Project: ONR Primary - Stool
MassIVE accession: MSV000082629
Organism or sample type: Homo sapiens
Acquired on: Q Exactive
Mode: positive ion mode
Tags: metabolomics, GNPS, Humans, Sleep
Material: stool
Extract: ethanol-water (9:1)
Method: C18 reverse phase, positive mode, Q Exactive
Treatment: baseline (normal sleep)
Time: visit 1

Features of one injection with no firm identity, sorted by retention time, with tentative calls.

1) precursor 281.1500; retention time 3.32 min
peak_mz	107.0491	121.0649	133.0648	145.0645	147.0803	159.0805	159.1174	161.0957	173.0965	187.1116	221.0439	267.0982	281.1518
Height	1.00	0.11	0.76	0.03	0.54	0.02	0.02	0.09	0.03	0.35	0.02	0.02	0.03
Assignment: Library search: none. Candidate ion formulas, none certain: C14H21N2O4+ 0.37. By mass alone: 121.0649 C8H9O+, 107.0491 C7H7O+.

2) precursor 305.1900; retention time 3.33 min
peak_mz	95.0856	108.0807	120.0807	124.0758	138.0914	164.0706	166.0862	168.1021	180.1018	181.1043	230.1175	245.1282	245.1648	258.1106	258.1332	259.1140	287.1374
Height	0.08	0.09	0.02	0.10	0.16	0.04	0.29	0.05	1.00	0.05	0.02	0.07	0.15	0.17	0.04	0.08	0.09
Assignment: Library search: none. Formula: undetermined. By mass alone: 95.0856 C7H11+.

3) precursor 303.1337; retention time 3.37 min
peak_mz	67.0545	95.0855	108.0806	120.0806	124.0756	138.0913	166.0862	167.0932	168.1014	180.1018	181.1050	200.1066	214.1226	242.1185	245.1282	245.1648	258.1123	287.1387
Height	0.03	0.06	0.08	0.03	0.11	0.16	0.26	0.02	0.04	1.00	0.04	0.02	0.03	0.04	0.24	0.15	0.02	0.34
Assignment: Best ion formula, uncertain: C16H19N2O4+.
Annotated peaks: 245.1282: C14H17N2O2+ (C2H2O2 lost) | 180.1018: C10H14NO2+ (C6H5NO2 lost) | 168.1014: C9H14NO2+ (C7H5NO2 lost) | 166.0862: C9H12NO2+ (C7H7NO2 lost) | 138.0913: C8H12NO+ (C8H7NO3 lost) | 124.0756: C7H10NO+ (C9H9NO3 lost) | 108.0806: C7H10N+ (C9H9NO4 lost) | 95.0855: C7H11+

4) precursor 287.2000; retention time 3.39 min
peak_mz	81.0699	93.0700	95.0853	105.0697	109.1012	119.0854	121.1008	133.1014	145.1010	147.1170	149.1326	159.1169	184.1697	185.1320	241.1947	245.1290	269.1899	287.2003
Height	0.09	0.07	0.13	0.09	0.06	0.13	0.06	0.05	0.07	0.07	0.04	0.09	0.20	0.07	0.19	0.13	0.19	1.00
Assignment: Composition C19H27O2+; not identified further.
Annotated peaks: 287.2003: precursor | 269.1899: C19H25O+ (H2O lost) | 241.1947: C18H25+ (CH2O2 lost) | 185.1320: C14H17+ (C5H10O2 lost) | 159.1169: C12H15+ (C7H12O2 lost) | 149.1326: C11H17+ (C8H10O2 lost) | 147.1170: C11H15+ (C8H12O2 lost) | 145.1010: C11H13+ (C8H14O2 lost) | 133.1014: C10H13+ (C9H14O2 lost) | 121.1008: C9H13+ (C10H14O2 lost) | 119.0854: C9H11+ (C10H16O2 lost) | 109.1012: C8H13+ (C11H14O2 lost) | 105.0697: C8H9+ (C11H18O2 lost) | 95.0853: C7H11+ (C12H16O2 lost) | 93.0700: C7H9+ (C12H18O2 lost) | 81.0699: C6H9+

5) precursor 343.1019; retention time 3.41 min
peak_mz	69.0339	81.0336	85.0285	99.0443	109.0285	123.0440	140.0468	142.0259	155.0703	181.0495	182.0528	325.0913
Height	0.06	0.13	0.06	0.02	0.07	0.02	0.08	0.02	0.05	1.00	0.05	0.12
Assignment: [M+H-H2O]+ of C15H20O10; a weak lead is COc1cc(C(=O)OCC2OC(O)C(O)C(O)C2O)cc(OC)c1O or something close to it. Class: Tannins.
Annotated peaks: 325.0913: C15H17O8+ (H2O lost) | 181.0495: C9H9O4+ (C6H10O5 lost) | 155.0703: C8H11O3+ (C7H8O6 lost) | 109.0285: C6H5O2+ | 85.0285: C4H5O2+ | 81.0336: C5H5O+ | 69.0339: C4H5O+
Candidates for C15H20O10 [M+H-H2O]+, with the chance of each: COc1cc(C(=O)OCC2OC(O)C(O)C(O)C2O)cc(OC)c1O: 0.58 | Benzoic acid + 1O, 2MeO, O-Hex, COc1cc(C(=O)OC2OC(CO)C(O)C(O)C2O)cc(OC)c1O: 0.05 | other: 0.37

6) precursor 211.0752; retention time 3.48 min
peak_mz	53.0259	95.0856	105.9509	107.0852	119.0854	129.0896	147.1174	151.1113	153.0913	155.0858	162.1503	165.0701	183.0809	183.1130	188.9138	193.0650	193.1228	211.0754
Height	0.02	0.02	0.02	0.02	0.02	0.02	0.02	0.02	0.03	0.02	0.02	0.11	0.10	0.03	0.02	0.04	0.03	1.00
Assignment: Composition C14H11O2+; not identified further.

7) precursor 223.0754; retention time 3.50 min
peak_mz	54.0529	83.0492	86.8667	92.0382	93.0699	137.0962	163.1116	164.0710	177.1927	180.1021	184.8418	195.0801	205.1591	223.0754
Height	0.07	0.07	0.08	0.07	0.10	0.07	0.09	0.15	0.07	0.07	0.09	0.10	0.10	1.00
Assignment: Best ion formula, uncertain: C15H11O2+. This scan alone may not settle the call.

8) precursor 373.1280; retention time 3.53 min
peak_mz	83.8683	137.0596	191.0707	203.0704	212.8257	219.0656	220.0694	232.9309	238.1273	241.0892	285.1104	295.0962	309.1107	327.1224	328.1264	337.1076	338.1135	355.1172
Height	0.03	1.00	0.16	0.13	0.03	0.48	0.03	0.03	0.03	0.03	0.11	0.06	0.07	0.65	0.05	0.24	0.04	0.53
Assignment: C20H21O7+; most likely C20H20O7 as [M+H]+. No structure assigned.
Annotated peaks: 355.1172: C20H19O6+ (H2O lost) | 337.1076: C20H17O5+ (2 H2O lost) | 327.1224: C19H19O5+ (CH2O2 lost) | 295.0962: C18H15O4+ (C2H6O3 lost) | 219.0656: C12H11O4+ (C8H10O3 lost) | 203.0704: C12H11O3+ (C8H10O4 lost) | 191.0707: C11H11O3+ (C9H10O4 lost) | 137.0596: C8H9O2+

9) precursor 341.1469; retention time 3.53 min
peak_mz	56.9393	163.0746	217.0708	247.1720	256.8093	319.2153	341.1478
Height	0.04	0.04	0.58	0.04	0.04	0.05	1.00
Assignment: C17H22N2NaO4+; most likely C17H22N2O4 as [M+Na]+. No structure assigned.
Annotated peaks: 341.1478: precursor | 217.0708: C10H12NNaO3+• | 163.0746: C10H11O2+ (C7H11N2NaO2 lost)

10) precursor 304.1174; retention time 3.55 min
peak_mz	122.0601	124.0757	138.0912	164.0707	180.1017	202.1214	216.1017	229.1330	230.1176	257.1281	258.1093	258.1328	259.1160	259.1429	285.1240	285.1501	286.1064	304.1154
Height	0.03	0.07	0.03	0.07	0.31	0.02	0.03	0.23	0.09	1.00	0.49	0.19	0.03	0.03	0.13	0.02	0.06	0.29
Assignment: Best ion formula, uncertain: C16H18NO5+. Another ion of the same compound would help confirm this. Some main peaks are unassigned, so the spectrum may be mixed.

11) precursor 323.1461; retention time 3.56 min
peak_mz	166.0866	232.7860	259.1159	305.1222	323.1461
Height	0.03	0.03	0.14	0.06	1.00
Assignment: Best ion formula, uncertain: C15H24NaO6+. Another ion of the same compound would help confirm this.
Annotated peaks: 323.1461: precursor | 259.1159: C10H20NaO6+ (C5H4 lost)

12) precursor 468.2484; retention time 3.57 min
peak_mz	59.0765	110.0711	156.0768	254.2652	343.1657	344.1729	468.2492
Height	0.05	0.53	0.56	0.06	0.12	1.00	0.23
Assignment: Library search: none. Candidate ion formulas, none certain: C26H34N3O5+ 0.68. Top candidate: [M+H]+ of C26H33N3O5. If C26H34N3O5+: fragments: 343.1657 C19H23N2O4+, 156.0768 C6H10N3O2+, 110.0711 C5H8N3+.

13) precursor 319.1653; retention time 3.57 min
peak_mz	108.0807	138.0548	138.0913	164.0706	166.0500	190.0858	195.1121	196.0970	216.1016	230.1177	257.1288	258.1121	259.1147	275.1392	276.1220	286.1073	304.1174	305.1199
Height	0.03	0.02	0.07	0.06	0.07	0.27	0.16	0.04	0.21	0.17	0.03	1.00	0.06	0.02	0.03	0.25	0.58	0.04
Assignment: C17H23N2O4+; most likely C17H22N2O4 as [M+H]+. No structure assigned. This scan alone may not settle the call.
Annotated peaks: 258.1121: C15H16NO3+ (C2H7NO lost) | 230.1177: C14H16NO2+ (C3H7NO2 lost) | 216.1016: C13H14NO2+ (C4H9NO2 lost) | 195.1121: C10H15N2O2+ (C7H8O2 lost) | 190.0858: C11H12NO2+ (C6H11NO2 lost) | 166.0500: C8H8NO3+ (C9H15NO lost) | 164.0706: C9H10NO2+ (C8H13NO2 lost) | 138.0913: C8H12NO+ (C9H11NO3 lost)

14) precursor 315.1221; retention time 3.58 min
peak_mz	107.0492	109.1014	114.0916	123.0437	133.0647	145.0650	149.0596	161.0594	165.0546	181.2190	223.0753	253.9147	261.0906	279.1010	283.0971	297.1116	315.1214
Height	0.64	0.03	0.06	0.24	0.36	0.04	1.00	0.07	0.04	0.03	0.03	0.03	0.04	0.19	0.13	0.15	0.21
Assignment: C18H19O5+; most likely C18H18O5 as [M+H]+. No structure assigned. Class: Furanoid lignans.
Annotated peaks: 315.1214: precursor | 297.1116: C18H17O4+ (H2O lost) | 283.0971: C17H15O4+ (CH4O lost) | 279.1010: C18H15O3+ (2 H2O lost) | 161.0594: C10H9O2+ (C8H10O3 lost) | 149.0596: C9H9O2+ (C9H10O3 lost) | 145.0650: C10H9O+ (C8H10O4 lost) | 133.0647: C9H9O+ (C9H10O4 lost) | 123.0437: C7H7O2+ (C11H12O3 lost) | 107.0492: C7H7O+
Candidates for C18H18O5 [M+H]+, with the chance of each: 4-Hydroxyenterolactone, O=C1OCC(Cc2cccc(O)c2)C1Cc1ccc(O)c(O)c1: 0.23 | 4'-Hydroxyenterolactone, O=C1OCC(Cc2ccc(O)c(O)c2)C1Cc1cccc(O)c1: 0.20 | 5-Hydroxyenterolactone, O=C1OCC(Cc2cccc(O)c2)C1Cc1cc(O)cc(O)c1: 0.06 | 2'-Hydroxyenterolactone, O=C1OCC(Cc2cccc(O)c2O)C1Cc1cccc(O)c1: 0.05 | other: 0.46

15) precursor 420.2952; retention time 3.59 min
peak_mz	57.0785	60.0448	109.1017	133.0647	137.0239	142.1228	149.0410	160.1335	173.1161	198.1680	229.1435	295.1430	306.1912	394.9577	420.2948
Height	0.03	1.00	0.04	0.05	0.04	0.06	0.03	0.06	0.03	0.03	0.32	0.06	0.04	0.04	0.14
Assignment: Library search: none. Candidate ion formulas, none certain: C21H42NO7+ 0.87. If C21H42NO7+: assigned ions: 306.1912 C14H28NO6+, 229.1435 C12H21O4+, 160.1335 C8H18NO2+, 133.0647 C9H9O+.

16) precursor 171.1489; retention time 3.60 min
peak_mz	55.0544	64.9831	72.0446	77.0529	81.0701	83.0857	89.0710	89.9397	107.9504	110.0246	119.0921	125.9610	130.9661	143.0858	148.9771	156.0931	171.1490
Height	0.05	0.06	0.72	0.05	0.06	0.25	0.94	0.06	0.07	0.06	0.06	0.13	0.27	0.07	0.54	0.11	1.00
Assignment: [M+H]+ of C9H18N2O; best candidate, uncertain: 3-Cyclohexyl-1,1-dimethylurea, CN(C)C(=O)NC1CCCCC1.
Annotated peaks: 171.1490: precursor | 89.0710: C3H9N2O+ (C6H10 lost) | 83.0857: C6H11+ (C3H8N2O lost) | 81.0701: C6H9+ (C3H10N2O lost) | 72.0446: C3H6NO+ (C6H13N lost) | 55.0544: C4H7+ (C5H12N2O lost)
Candidates for C9H18N2O [M+H]+, with the chance of each: 3-Cyclohexyl-1,1-dimethylurea, CN(C)C(=O)NC1CCCCC1: 0.58 | other: 0.42

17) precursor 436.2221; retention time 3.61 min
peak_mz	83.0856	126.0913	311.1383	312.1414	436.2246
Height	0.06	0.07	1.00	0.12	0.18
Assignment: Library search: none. Candidate ion formulas, none certain: C25H30N3O4+ 0.80. Top candidate: [M+H]+ of C25H29N3O4. If C25H30N3O4+: main product ions: 311.1383 C18H19N2O3+, 126.0913 C7H12NO+, 83.0856 C6H11+.

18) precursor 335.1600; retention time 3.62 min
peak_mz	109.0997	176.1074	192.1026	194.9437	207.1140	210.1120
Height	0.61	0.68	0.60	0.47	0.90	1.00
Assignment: C17H23N2O5+; most likely C17H22N2O5 as [M+H]+. No structure assigned. This scan alone may not settle the call.
Annotated peaks: 210.1120: C11H16NO3+ (C6H7NO2 lost) | 192.1026: C11H14NO2+ (C6H9NO3 lost) | 176.1074: C11H14NO+ (C6H9NO4 lost)

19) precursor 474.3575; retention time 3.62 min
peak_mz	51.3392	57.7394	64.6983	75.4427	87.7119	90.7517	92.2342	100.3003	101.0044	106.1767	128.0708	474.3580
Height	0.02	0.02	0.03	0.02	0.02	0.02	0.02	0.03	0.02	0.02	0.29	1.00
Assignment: Best ion formula, uncertain: C29H48NO4+. This scan alone may not settle the call.
Annotated peaks: 474.3580: precursor | 128.0708: C6H10NO2+

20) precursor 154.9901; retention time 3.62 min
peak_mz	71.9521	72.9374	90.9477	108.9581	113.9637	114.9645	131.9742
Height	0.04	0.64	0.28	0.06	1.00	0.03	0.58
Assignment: Reads as inorganic or metal-containing ion.

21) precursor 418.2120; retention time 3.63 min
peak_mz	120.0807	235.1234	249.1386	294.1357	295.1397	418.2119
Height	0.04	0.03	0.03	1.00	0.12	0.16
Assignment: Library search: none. Candidate ion formulas, none certain: C25H28N3O3+ 0.81. Top candidate: [M+H]+ of C25H27N3O3.

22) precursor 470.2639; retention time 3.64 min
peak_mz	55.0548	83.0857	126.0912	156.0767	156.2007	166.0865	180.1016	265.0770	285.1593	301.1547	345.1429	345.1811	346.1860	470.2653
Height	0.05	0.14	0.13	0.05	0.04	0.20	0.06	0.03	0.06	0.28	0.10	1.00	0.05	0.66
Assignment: Best ion formula, uncertain: C26H36N3O5+. Possibly formed in the source.
Annotated peaks: 470.2653: precursor | 345.1811: C19H25N2O4+ (C7H11NO lost) | 301.1547: C17H21N2O3+ (C9H15NO2 lost) | 285.1593: C17H21N2O2+ (C9H15NO3 lost) | 180.1016: C10H14NO2+ | 166.0865: C9H12NO2+ | 156.0767: C6H10N3O2+ | 126.0912: C7H12NO+ | 83.0857: C6H11+ | 55.0548: C4H7+

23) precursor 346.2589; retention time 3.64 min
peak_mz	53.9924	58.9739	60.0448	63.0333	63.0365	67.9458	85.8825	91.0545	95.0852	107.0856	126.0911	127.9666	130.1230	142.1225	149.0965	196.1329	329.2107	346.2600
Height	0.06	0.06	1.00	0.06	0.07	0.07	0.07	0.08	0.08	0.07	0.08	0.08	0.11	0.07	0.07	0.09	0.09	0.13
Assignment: C18H36NO5+; most likely C18H35NO5 as [M+H]+. No structure assigned. This scan alone may not settle the call.
Annotated peaks: 346.2600: precursor | 149.0965: C10H13O+ (C8H23NO4 lost) | 142.1225: C8H16NO+ | 130.1230: C7H16NO+ | 126.0911: C7H12NO+ | 107.0856: C8H11+ | 95.0852: C7H11+ | 91.0545: C7H7+ | 60.0448: C2H6NO+

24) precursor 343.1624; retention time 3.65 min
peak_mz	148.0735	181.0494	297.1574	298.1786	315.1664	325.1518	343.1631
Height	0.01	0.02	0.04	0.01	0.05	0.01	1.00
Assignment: Best ion formula, uncertain: C17H24N2NaO4+. Another ion of the same compound would help confirm this.
Annotated peaks: 343.1631: precursor | 325.1518: C17H22N2NaO3+ (H2O lost) | 297.1574: C16H22N2NaO2+ (CH2O2 lost) | 181.0494: C9H9O4+ (C8H15N2Na lost) | 148.0735: C7H11NNaO+ (C10H13NO3 lost)

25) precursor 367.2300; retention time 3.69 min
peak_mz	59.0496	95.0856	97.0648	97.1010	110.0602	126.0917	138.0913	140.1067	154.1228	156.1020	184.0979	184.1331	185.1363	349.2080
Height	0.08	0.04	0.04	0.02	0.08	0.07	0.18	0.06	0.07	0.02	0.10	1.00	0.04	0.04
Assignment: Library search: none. Formula: undetermined. By mass alone: 154.1228 C9H16NO+, 140.1067 C8H14NO+, 138.0913 C8H12NO+, 126.0917 C7H12NO+, 110.0602 C6H8NO+, 59.0496 C3H7O+.
